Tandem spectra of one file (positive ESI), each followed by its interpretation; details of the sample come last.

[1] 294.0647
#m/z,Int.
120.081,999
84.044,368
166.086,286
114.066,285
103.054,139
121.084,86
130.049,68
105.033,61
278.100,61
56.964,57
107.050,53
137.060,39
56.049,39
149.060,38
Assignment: Small ions: 120.081 C8H10N+, 84.044 C4H6NO+. Tentative formulas, best first: C13H13ClN3O3+, score 0.09. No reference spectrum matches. Eluted at 229 s.

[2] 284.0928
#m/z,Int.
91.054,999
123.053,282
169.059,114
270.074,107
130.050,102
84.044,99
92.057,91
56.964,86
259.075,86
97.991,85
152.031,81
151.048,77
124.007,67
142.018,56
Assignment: Small ions: 91.054 C7H7+, 84.044 C4H6NO+. No formula scored well. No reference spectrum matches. Eluted at 237 s.

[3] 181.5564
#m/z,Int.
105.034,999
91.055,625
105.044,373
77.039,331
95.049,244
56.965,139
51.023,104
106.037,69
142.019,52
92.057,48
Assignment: No formula scored well. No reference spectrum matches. Eluted at 238 s.

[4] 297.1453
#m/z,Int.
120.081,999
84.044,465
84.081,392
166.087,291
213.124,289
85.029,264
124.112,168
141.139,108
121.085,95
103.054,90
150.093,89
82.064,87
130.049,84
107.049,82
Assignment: C14H21N2O5+; most likely C14H20N2O5 as [M+H]+. No structure assigned. Class: Carboxylic acids and derivatives. (p = 0.75). Eluted at 239 s.
Assigned peaks: 82.064: C5H8N+; 84.044: C4H6NO+; 84.081: C5H10N+; 85.029: C4H5O2+; 103.054: C8H7+; 107.049: C7H7O+; 120.081: C8H10N+; 124.112: C8H14N+; 130.049: C5H8NO3+; 141.139: C8H17N2+; 150.093: C9H12NO+; 166.087: C9H12NO2+; 213.124: C10H17N2O3+

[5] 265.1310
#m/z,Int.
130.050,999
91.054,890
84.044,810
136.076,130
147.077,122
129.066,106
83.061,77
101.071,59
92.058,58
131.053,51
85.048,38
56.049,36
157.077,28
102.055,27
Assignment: Tentative formulas, best first: C12H17N4O3+, score 0.75. If C12H17N4O3+: main product ions: 147.077 C5H11N2O3+, 136.076 C8H10NO+, 130.050 C5H8NO3+, 129.066 C5H9N2O2+, 101.071 C4H9N2O+, 91.054 C7H7+, 84.044 C4H6NO+, 83.061 C4H7N2+. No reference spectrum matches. Eluted at 247 s.

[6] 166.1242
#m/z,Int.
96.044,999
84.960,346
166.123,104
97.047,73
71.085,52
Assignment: Best ion formula, uncertain: C10H16NO+. A better scan would help confirm this. (p = 0.78). Eluted at 260 s.
Assigned peaks: 71.085: C5H11+; 96.044: C5H6NO+; 166.123: C10H16NO+ precursor

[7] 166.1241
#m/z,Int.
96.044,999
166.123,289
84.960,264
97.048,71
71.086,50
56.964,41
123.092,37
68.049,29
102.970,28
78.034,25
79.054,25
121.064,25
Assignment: Best ion formula, uncertain: C10H16NO+. The call may need more than this one scan. (p = 0.70). Eluted at 281 s.
Assigned peaks: 71.086: C5H11+; 96.044: C5H6NO+; 166.123: C10H16NO+ precursor

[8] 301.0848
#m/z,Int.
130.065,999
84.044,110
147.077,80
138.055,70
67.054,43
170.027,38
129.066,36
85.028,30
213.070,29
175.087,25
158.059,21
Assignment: Small ions: 84.044 C4H6NO+. Tentative formulas, best first: C12H17N2O5S+, score 0.09. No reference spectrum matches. Eluted at 300 s.

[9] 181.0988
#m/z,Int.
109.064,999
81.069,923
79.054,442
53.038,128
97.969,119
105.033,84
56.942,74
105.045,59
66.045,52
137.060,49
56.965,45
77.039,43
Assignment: Best ion formula, uncertain: C9H13N2O2+. (p = 0.87). Eluted at 310 s.
Assigned peaks: 53.038: C4H5+; 77.039: C6H5+; 79.054: C6H7+; 81.069: C6H9+; 105.033: C7H5O+; 105.045: C6H5N2+; 109.064: C7H9O+; 137.060: C8H9O2+

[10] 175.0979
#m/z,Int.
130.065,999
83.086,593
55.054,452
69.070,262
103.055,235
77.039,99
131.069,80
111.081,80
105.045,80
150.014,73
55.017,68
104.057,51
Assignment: C8H15O4+; most likely C8H14O4 as [M+H]+. No structure assigned. (p = 0.85). Eluted at 368 s.
Chance of each structure for C8H14O4 [M+H]+: 0.13 Suberic acid, O=C(O)CCCCCCC(=O)O; 0.04 2-Propylglutaric acid, CCCC(CCC(=O)O)C(=O)O; 0.83 not listed
Assigned peaks: 55.017: C3H3O+; 55.054: C4H7+; 69.070: C5H9+; 77.039: C6H5+; 83.086: C6H11+; 103.055: C8H7+; 111.081: C7H11O+

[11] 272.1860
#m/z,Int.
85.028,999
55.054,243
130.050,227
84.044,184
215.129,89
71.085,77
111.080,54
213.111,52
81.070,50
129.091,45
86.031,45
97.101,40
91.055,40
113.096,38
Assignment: Tentatively the lipid CAR 7:1 (C14H25NO4, [M+H]+). (p = 0.53). Eluted at 545 s.
Assigned peaks: 55.054: C4H7+; 71.085: C5H11+; 81.070: C6H9+; 84.044: C4H6NO+; 85.028: C4H5O2+; 91.055: C7H7+; 97.101: C7H13+; 111.080: C7H11O+; 129.091: C7H13O2+; 130.050: C5H8NO3+; 213.111: C11H17O4+; 215.129: C11H19O4+

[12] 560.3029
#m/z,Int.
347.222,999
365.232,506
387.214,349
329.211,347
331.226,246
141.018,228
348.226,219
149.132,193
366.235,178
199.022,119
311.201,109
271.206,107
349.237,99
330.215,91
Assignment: Best ion formula, uncertain: C27H44NO11+. The selected precursor is its M+2 isotope peak. (p = 0.54). Eluted at 607 s.

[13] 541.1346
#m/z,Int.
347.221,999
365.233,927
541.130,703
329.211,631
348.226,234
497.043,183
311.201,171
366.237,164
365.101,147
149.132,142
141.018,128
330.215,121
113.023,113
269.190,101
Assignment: The ion is C25H26NaO12+. A better scan would help confirm this. Much of the strong signal is not assigned to this ion. Eluted at 624 s.

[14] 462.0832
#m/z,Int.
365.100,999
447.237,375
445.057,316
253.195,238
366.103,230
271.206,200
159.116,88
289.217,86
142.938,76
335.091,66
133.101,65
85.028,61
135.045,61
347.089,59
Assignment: Best ion formula, uncertain: C19H21NNaO9S+. Another ion of the same compound would help confirm this. (p = 0.58). Eluted at 632 s.
Assigned peaks: 85.028: C4H5O2+; 133.101: C10H13+; 135.045: C8H7O2+; 159.116: C12H15+; 347.089: C16H20NaO5S+; 365.100: C19H18NaO6+; 445.057: C19H18NaO9S+

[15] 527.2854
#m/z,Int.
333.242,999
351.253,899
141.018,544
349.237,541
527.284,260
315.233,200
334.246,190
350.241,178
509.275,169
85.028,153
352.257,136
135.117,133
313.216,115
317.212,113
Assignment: C27H43O10+; most likely C27H42O10 as [M+H]+. No structure assigned. Class: Steroids and steroid derivatives. (p = 0.88). Eluted at 648 s.
Chance of each structure for C27H42O10 [M+H]+: 0.08 CC12CC(=O)C3C(CCC4CC(OC5OC(C(=O)O)C(O)C(O)C5O)CCC43C)C1CCC2C(O)CO; 0.04 CC12CCC(O)CC1CCC1C2CCC2(C)C1CCC2(O)C(=O)COC1OC(C(=O)O)C(O)C(O)C1O; 0.88 not listed
Assigned peaks: 85.028: C4H5O2+; 135.117: C10H15+; 141.018: C6H5O4+; 313.216: C21H29O2+; 315.233: C21H31O2+; 317.212: C20H29O3+; 333.242: C21H33O3+; 349.237: C21H33O4+; 351.253: C21H35O4+; 509.275: C27H41O9+; 527.284: C27H43O10+ precursor

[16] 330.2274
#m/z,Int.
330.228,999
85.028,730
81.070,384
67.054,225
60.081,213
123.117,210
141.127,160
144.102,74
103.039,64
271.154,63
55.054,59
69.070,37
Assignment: C17H32NO5+; most likely C17H31NO5 as [M+H]+. No structure assigned. (p = 0.93). Eluted at 687 s.
Assigned peaks: 55.054: C4H7+; 60.081: C3H10N+; 67.054: C5H7+; 69.070: C5H9+; 81.070: C6H9+; 85.028: C4H5O2+; 103.039: C4H7O3+; 123.117: C9H15+; 141.127: C9H17O+; 144.102: C7H14NO2+; 271.154: C14H23O5+; 330.228: C17H32NO5+ precursor

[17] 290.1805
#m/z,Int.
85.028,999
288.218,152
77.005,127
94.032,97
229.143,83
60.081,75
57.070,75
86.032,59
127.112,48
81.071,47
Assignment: Tentative formulas, best first: C14H28NO3S+, score 0.59. If right, neutral C14H27NO3S, [M+H]+. If C14H28NO3S+: assigned ions: 127.112 C8H15O+, 94.032 C2H8NOS+, 85.028 C4H5O2+, 81.071 C6H9+, 77.005 C2H5OS+, 60.081 C3H10N+, 57.070 C4H9+. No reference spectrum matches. Eluted at 688 s.

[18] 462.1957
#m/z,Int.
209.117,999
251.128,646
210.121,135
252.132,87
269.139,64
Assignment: C20H32NO11+; most likely C20H28O11 as [M+NH4]+. No structure assigned. A better scan would help confirm this. (p = 0.77). Eluted at 708 s.
Assigned peaks: 209.117: C12H17O3+; 251.128: C14H19O4+; 269.139: C14H21O5+

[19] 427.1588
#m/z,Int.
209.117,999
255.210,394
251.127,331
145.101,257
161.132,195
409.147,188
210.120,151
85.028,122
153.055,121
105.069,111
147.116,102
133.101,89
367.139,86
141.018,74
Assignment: Precursor loses H2O to 409.147. Small ions: 161.132 C12H17+. Tentative formulas, best first: C20H27O10+, score 0.47; C18H28NaO10+, score 0.46. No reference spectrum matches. Eluted at 717 s.

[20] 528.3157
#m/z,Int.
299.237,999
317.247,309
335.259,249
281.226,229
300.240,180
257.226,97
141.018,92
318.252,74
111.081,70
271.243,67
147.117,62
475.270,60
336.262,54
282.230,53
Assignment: Tentatively 17alpha-hydroxypregnanolone glucuronide, CC(=O)C1(O)CCC2C3CCC4CC(OC5OC(C(=O)O)C(O)C(O)C5O)CCC4(C)C3CCC21C or a related isomer (C27H42O9, [M+NH4]+). Class: Steroids and steroid derivatives. (p = 0.50). Eluted at 723 s.
Chance of each structure for C27H42O9 [M+NH4]+: 0.41 17alpha-hydroxypregnanolone glucuronide, CC(=O)C1(O)CCC2C3CCC4CC(OC5OC(C(=O)O)C(O)C(O)C5O)CCC4(C)C3CCC21C; 0.03 CC12CCC(OC3OC(C(=O)O)C(O)C(O)C3O)CC1CCC1C2CCC2(C)C(C(=O)CO)CCC12; 0.03 CC12CCC(O)CC1CCC1C2CCC2(C)C(C(=O)COC3OC(C(=O)O)C(O)C(O)C3O)CCC12; 0.53 not listed
Assigned peaks: 111.081: C7H11O+; 141.018: C6H5O4+; 147.117: C11H15+; 257.226: C19H29+; 271.243: C20H31+; 281.226: C21H29+; 299.237: C21H31O+; 317.247: C21H33O2+; 335.259: C21H35O3+; 475.270: C27H39O7+

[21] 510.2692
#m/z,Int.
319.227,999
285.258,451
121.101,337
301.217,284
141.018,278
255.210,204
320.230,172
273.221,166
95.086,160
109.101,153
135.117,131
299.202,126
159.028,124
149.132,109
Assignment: Small ions: 149.132 C11H17+, 135.117 C10H15+, 109.101 C8H13+, 95.086 C7H11+. No formula scored well. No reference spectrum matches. Eluted at 733 s.

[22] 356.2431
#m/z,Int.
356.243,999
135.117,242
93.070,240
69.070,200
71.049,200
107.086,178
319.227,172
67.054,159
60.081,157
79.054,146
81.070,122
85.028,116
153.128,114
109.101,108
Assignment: C19H34NO5+; most likely C19H33NO5 as [M+H]+. No structure assigned. (p = 0.88). Eluted at 736 s.
Assigned peaks: 60.081: C3H10N+; 67.054: C5H7+; 69.070: C5H9+; 71.049: C4H7O+; 79.054: C6H7+; 81.070: C6H9+; 85.028: C4H5O2+; 93.070: C7H9+; 107.086: C8H11+; 109.101: C8H13+; 135.117: C10H15+; 153.128: C10H17O+; 356.243: C19H34NO5+ precursor

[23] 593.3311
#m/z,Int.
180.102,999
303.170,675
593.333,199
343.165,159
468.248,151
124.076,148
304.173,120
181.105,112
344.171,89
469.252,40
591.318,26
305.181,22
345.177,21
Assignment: Best ion formula, uncertain: C33H45N4O6+. A better scan would help confirm this. (p = 0.64). Eluted at 774 s.
Chance of each structure for C33H44N4O6 [M+H]+: 0.25 Urobilinogen, CCC1=C(C)C(Cc2[nH]c(Cc3[nH]c(CC4NC(=O)C(C)=C4CC)c(C)c3CCC(=O)O)c(CCC(=O)O)c2C)NC1=O; 0.08 CCC1=C(C)C(Cc2[nH]c(Cc3[nH]c(CC4NC(=O)C(CC)=C4C)c(C)c3CCC(=O)O)c(CCC(=O)O)c2C)NC1=O; 0.67 not listed
Assigned peaks: 124.076: C7H10NO+; 180.102: C10H14NO2+; 303.170: C17H23N2O3+; 343.165: C19H23N2O4+; 468.248: C26H34N3O5+; 593.333: C33H45N4O6+ precursor

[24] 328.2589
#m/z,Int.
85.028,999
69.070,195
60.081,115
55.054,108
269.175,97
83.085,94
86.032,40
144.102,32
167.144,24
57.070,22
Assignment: Small ions: 85.028 C4H5O2+, 83.085 C6H11+, 69.070 C5H9+, 60.081 C3H10N+, 55.054 C4H7+. Tentative formulas, best first: C17H34N3O3+, score 0.09. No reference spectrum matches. Eluted at 844 s.

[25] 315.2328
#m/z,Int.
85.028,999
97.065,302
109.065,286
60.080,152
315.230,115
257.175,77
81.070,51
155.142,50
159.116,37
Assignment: Tentatively progesterone, CC(=O)C1CCC2C3CCC4=CC(=O)CCC4(C)C3CCC12C (C21H30O2, [M+H]+). (p = 0.52). Eluted at 851 s.
Chance of each structure for C21H30O2 [M+H]+: 0.52 progesterone, CC(=O)C1CCC2C3CCC4=CC(=O)CCC4(C)C3CCC12C; 0.07 Vinyltestosterone, C=CC1(O)CCC2C3CCC4=CC(=O)CCC4(C)C3CCC21C; 0.06 CC=C1C(O)CC2C3CCC4=CC(=O)CCC4(C)C3CCC12C; 0.04 CC1OC12CCC1C3CCC4=CC(=O)CCC4(C)C3CCC12C; 0.31 not listed
Assigned peaks: 81.070: C6H9+; 85.028: C4H5O2+; 97.065: C6H9O+; 109.065: C7H9O+; 155.142: C10H19O+; 315.230: C21H31O2+ precursor

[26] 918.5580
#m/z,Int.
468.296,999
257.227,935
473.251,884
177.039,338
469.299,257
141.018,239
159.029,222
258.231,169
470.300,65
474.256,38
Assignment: C50H80NO14+; most likely C25H38O7 as [2M+NH4]+. No structure assigned. Another ion of the same compound would help confirm this. (p = 0.72). Eluted at 860 s.
Assigned peaks: 141.018: C6H5O4+; 159.029: C6H7O5+; 177.039: C6H9O6+; 257.227: C19H29+; 468.296: C25H42NO7+

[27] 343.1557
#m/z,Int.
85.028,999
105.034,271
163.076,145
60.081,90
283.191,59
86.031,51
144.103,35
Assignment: Best ion formula, uncertain: C20H23O5+. (p = 0.51). Eluted at 917 s.
Chance of each structure for C20H22O5 [M+H]+: 0.24 Di(propylene glycol) dibenzoate, CC(COCC(C)OC(=O)c1ccccc1)OC(=O)c1ccccc1; 0.09 2-(2-benzoyloxypropoxy)propyl benzoate, CC(COC(=O)c1ccccc1)OCC(C)OC(=O)c1ccccc1; 0.04 1-(1-benzoyloxypropoxy)propyl benzoate, CCC(OC(=O)c1ccccc1)OC(CC)OC(=O)c1ccccc1; 0.03 3-(3-benzoyloxypropoxy)propyl benzoate, O=C(OCCCOCCCOC(=O)c1ccccc1)c1ccccc1; 0.60 not listed
Assigned peaks: 85.028: C4H5O2+; 105.034: C7H5O+; 163.076: C10H11O2+

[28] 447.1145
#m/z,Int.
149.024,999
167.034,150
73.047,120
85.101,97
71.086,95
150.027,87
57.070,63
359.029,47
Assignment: Small ions: 85.101 C6H13+, 71.086 C5H11+, 57.070 C4H9+. No formula scored well. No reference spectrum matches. Eluted at 1310 s.

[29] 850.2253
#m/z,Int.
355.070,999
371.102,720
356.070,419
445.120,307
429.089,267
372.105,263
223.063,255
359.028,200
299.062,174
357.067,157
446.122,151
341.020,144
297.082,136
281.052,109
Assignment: No formula scored well. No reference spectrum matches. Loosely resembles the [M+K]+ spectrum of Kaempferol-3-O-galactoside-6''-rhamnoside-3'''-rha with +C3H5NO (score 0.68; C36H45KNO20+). Eluted at 1354 s.

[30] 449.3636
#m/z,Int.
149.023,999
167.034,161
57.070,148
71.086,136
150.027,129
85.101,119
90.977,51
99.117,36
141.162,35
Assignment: Small ions: 85.101 C6H13+, 71.086 C5H11+, 57.070 C4H9+. No formula scored well. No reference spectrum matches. Eluted at 1414 s.

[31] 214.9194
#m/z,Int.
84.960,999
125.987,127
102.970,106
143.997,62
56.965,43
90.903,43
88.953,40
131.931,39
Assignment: Reads as inorganic or metal-containing ion. (p = 0.80). Eluted at 1485 s.

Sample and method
Organism or sample type: Homo sapiens
Acquired on: impact II
Preparation in this study: Standard mixture and urine analysed by reversed-phase LC, positive electrospray ionization, Bruker impact II QTOF, data-dependent acquisition; high and low sample amounts, triplicate injections.
Dose: High concentration
Method: reversed-phase, positive mode
Material: urine
Title: MetaboLights MTBLS1572 - GNPS Comparison of Full-Scan, Data-Dependent, and Data-Independent Acquisition Modes in Liquid Chromatography-Mass Spectrometry Based Untargeted Metabolomics.
